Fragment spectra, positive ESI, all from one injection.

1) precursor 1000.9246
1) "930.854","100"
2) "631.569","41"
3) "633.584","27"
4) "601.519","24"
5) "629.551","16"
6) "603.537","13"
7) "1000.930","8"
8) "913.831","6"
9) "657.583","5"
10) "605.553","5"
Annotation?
Best ion formula, uncertain: C64H122NO6+. Elutes at 652 s.
Annotated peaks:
- 601.519 C39H69O4+
- 603.537 C39H71O4+
- 605.553 C39H73O4+
- 629.551 C41H73O4+
- 631.569 C41H75O4+
- 633.584 C41H77O4+
- 657.583 C43H77O4+
- 1000.930 precursor

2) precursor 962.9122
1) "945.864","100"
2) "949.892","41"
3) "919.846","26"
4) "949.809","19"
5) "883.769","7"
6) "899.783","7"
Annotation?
Best ion formula, uncertain: C61H120NO6+. A better scan would help confirm this. Elutes at 649 s.

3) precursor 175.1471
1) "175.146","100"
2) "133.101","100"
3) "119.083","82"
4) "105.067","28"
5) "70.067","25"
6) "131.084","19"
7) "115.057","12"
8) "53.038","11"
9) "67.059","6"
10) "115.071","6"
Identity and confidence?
Losses from the precursor: C4H8 to 119.083. Fragments with one fitting formula: 133.101 C10H13+. Elutes at 653 s.

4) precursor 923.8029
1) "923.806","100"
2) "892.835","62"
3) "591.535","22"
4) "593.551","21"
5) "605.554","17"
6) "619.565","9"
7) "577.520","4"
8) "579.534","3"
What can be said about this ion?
Best ion formula, uncertain: C58H108NaO6+. Elutes at 654 s.
Annotated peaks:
- 605.554 C39H73O4+
- 923.806 precursor

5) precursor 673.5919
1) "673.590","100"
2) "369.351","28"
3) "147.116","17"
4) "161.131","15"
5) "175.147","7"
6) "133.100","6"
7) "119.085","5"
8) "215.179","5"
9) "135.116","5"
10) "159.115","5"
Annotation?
Tentatively the lipid CE 18:1 (C45H78O2, [M+Na]+). This ion alone may not settle the call. Elutes at 653 s.
Annotated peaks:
- 119.085 C9H11+
- 133.100 C10H13+
- 135.116 C10H15+
- 147.116 C11H15+
- 161.131 C12H17+
- 215.179 C16H23+
- 673.590 precursor

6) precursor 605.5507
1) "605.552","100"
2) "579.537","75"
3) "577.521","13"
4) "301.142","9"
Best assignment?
Reads as inorganic or metal-containing ion. Elutes at 648 s.

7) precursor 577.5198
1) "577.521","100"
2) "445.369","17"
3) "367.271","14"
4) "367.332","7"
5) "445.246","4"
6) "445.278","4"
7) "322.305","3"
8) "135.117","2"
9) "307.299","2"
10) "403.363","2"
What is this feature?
Best ion formula, uncertain: C37H69O4+. Elutes at 648 s.

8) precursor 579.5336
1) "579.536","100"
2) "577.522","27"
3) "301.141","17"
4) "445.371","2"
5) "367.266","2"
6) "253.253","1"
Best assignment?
Tentative formulas, best first: C37H71O4+ (65% of fragment height). The first would be C37H70O4 as [M+H]+. Elutes at 648 s.

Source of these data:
Method: QTOF positive mode
Run type: pooled QC
Dataset: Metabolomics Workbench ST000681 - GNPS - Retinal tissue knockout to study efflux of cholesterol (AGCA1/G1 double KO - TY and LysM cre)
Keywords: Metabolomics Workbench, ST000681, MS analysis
